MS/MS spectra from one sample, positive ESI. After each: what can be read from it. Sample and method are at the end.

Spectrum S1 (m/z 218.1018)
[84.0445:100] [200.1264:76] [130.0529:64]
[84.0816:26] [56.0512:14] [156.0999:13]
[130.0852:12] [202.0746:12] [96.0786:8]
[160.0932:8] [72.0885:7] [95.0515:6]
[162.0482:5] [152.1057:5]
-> Tentative composition C9H16NO5+. Another ion of the same compound would help confirm this. Much of the strong signal is not assigned to this ion. RT = 4.1 min

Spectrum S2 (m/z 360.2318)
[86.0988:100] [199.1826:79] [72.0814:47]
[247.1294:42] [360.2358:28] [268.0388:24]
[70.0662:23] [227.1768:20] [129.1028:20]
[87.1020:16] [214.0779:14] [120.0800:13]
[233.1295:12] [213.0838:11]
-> Tentative composition C16H31N4O5+. What was isolated is the M+1 isotope of that ion. RT = 4.1 min

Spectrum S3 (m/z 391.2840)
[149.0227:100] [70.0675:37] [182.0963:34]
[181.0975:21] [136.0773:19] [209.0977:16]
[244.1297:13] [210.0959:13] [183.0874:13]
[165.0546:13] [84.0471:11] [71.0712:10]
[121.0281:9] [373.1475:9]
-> Tentatively Dioctyl Phthalate, CCCCCCCCOC(=O)c1ccccc1C(=O)OCCCCCCCC or a related isomer (C24H38O4, [M+H]+). Much of the strong signal is not assigned to this ion. RT = 4.1 min

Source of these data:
Source given for the study: vinegar
Mass spectrometer: Agilent 5977B,  TripleTOF5600
Material: commercial vinegar
Study: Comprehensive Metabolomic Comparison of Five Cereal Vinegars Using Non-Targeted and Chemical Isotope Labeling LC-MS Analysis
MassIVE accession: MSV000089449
